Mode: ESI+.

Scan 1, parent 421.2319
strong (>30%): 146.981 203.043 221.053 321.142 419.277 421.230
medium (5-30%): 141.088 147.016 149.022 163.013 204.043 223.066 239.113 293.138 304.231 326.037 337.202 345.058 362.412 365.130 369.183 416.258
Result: [M+Na]+ of C18H39O7P; best candidate, uncertain: Tri(butoxyethyl)phosphate, CCCCOCCOP(=O)(OCCOCCCC)OCCOCCCC. Retention time: 6.8 min.

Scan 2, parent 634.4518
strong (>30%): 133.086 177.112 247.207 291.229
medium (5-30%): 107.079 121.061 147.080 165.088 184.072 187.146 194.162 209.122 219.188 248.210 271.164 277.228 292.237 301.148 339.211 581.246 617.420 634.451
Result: Ion formula probably C33H64NO10+. A better scan would help confirm this. Retention time: 7.0 min.

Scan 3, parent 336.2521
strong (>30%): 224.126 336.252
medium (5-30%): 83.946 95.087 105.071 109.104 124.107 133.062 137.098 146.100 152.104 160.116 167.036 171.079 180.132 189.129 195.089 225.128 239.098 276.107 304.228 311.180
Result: C20H34NO3+; most likely C20H33NO3 as [M+H]+. No structure assigned. (p = 0.72). Retention time: 7.6 min.
Peak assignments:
- 171.079: C12H11O+
- 195.089: C10H13NO3+•
- 224.126: C12H18NO3+
- 304.228: C19H30NO2+
- 336.252: precursor

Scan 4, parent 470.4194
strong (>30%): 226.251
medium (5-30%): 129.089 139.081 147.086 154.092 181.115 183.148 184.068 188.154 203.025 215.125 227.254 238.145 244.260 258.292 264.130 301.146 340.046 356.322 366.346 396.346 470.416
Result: Ion formula probably C28H56NO4+. A better scan would help confirm this. Some main peaks are unassigned, so the spectrum may be mixed. Retention time: 7.6 min.

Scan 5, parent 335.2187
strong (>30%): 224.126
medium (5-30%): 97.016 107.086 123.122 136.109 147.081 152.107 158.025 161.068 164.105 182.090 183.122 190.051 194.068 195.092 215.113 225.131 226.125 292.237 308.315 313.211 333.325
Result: Ion formula probably C20H31O4+. The call may need more than this one scan. Some main peaks are unassigned, so the spectrum may be mixed. Retention time: 7.7 min.

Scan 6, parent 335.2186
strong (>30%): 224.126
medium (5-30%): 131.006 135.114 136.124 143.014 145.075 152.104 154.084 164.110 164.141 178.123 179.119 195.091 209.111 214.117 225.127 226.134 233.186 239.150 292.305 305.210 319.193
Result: Fragments with one fitting formula: 145.075 C9H9N2+. Retention time: 7.8 min.

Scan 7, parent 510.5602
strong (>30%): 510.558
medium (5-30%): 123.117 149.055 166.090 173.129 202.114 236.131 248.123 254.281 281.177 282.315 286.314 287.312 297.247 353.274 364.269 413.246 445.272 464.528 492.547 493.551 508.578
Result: Ion formula probably C34H72NO+. A better scan would help confirm this. Retention time: 8.0 min.

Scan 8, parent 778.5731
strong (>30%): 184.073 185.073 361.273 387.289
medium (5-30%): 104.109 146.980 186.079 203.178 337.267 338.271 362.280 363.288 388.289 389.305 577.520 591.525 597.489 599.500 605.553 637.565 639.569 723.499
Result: C45H81NO7P+; most likely C45H80NO7P as [M+H]+. No structure assigned. A better scan would help confirm this. (p = 0.84). Retention time: 8.0 min.
Peak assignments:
- 203.178: C15H23+
- 361.273: C23H37O3+
- 363.288: C23H39O3+
- 387.289: C25H39O3+
- 389.305: C25H41O3+
- 599.500: C39H67O4+
- 637.565: C40H78O3P+
- 639.569: C43H75O3+

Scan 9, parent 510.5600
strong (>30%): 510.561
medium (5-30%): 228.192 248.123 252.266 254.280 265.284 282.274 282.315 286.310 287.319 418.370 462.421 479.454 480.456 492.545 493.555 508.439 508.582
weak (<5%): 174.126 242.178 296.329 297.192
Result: Ion formula probably C34H72NO+. A better scan would help confirm this. Retention time: 8.4 min.

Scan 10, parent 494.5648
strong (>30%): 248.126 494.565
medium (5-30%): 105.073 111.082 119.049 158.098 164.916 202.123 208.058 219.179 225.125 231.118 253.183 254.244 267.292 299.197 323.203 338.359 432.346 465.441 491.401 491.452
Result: Ion formula probably C34H72N+. A better scan would help confirm this. Retention time: 8.5 min.

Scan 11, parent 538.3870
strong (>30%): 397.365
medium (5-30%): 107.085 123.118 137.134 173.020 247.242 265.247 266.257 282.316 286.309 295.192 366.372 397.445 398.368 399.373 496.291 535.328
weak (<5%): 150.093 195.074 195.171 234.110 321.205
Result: A weak lead: LPE 22:0, C27H56NO7P, [M+H]+. A better scan would help confirm this. (p = 0.64). Retention time: 8.5 min.
Peak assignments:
- 107.085: C8H11+
- 173.020: C3H10O6P+
- 234.110: C13H16NO3+
- 247.242: C18H31+
- 282.316: C19H40N+
- 286.309: C18H40NO+
- 366.372: C24H48NO+
- 397.365: C25H49O3+

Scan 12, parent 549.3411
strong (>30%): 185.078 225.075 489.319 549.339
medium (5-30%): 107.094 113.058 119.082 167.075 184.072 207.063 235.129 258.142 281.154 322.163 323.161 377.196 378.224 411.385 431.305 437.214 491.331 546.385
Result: Mass differences fit C2H4O2 to 489.319. Retention time: 8.5 min.

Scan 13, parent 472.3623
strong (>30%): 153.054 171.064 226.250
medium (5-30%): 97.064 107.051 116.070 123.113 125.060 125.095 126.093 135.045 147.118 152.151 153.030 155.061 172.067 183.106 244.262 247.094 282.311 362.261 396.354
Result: Fragments with one fitting formula: 125.060 C7H9O2+, 116.070 C5H10NO2+. Retention time: 8.9 min.

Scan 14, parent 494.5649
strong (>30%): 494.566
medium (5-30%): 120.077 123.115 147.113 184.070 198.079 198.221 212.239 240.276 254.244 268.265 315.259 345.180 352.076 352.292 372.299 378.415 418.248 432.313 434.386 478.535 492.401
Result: Ion formula probably C34H72N+. A better scan would help confirm this. Retention time: 9.0 min.

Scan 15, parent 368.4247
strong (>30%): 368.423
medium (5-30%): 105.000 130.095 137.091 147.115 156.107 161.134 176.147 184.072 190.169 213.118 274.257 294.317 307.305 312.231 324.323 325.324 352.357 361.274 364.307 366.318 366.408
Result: Ion formula probably C25H54N+. A better scan would help confirm this. Retention time: 9.0 min.

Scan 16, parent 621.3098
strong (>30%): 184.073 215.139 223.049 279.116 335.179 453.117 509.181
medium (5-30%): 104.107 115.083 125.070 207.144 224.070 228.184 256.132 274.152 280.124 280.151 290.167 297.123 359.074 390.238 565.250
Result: Mass differences fit C4H8 to 565.250. Fragments with one fitting formula: 104.107 C5H14NO+. Retention time: 9.1 min.

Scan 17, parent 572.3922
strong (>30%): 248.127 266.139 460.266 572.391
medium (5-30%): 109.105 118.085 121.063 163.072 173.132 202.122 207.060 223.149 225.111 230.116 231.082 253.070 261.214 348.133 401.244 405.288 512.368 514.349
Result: Fragments with one fitting formula: 173.132 C13H17+, 118.085 C5H12NO2+. Retention time: 9.1 min.

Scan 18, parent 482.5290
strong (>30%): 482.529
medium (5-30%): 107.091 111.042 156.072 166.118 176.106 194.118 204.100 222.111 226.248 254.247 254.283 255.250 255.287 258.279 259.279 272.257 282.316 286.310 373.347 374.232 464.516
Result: No annotation. Retention time: 9.2 min.

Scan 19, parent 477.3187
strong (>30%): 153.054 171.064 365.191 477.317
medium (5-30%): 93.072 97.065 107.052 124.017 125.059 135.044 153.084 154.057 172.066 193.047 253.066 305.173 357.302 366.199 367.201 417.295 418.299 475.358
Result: C26H46NaO6+; most likely C26H46O6 as [M+Na]+. No structure assigned. (p = 0.86). Retention time: 9.2 min.
Peak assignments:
- 97.065: C6H9O+
- 125.059: C7H9O2+
- 135.044: C8H7O2+
- 153.054: C8H9O3+
- 171.064: C8H11O4+
- 193.047: C8H10NaO4+
- 253.066: C10H14NaO6+
- 305.173: C16H26NaO4+
- 365.191: C18H30NaO6+
- 417.295: C24H42NaO4+
- 477.317: precursor
Ranked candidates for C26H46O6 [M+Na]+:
- CCCCC(CC)COC(=O)C1CCC(OC(C)=O)CC1C(=O)OCC(CC)CCCC (in silico): 6%
- CCCCC(CC)COC(=O)C1CC(OC(C)=O)CC(C(=O)OCC(CC)CCCC)C1 (in silico): 4%
- not listed: 90%

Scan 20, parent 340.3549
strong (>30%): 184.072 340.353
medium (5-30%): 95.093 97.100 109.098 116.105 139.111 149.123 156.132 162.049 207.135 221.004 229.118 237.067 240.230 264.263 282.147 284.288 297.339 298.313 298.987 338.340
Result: Fragments with one fitting formula: 97.100 C7H13+. Retention time: 9.6 min.

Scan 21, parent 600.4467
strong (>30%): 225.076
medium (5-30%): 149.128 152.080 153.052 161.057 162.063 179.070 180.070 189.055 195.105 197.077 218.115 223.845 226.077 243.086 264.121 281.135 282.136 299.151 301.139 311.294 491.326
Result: C33H62NO8+; most likely C33H58O8 as [M+NH4]+. No structure assigned. A better scan would help confirm this. (p = 0.75). Retention time: 9.6 min.
Peak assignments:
- 179.070: C10H11O3+
- 189.055: C11H9O3+
- 225.076: C11H13O5+
- 243.086: C11H15O6+
- 264.121: C14H18NO4+
- 299.151: C18H21NO3+•
- 311.294: C20H39O2+

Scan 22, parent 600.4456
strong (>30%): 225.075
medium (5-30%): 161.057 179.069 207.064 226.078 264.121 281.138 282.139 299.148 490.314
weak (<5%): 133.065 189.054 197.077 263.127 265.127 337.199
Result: Ion formula probably C33H62NO8+. (p = 0.66). Retention time: 9.7 min.
Peak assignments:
- 179.069: C10H11O3+
- 207.064: C11H11O4+
- 225.075: C11H13O5+
- 263.127: C15H19O4+
- 264.121: C14H18NO4+
- 265.127: C11H21O7+
- 281.138: C15H21O5+
- 299.148: C15H23O6+

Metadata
Organism: Homo sapiens
Mass spectrometer: maXis
Sample: treatment: culture in medium at set pH; clinical group: cystic fibrosis; dose: pH 5.5; material: cystic fibrosis sputum
Dataset: WinCF pH Experiment Dec 2015
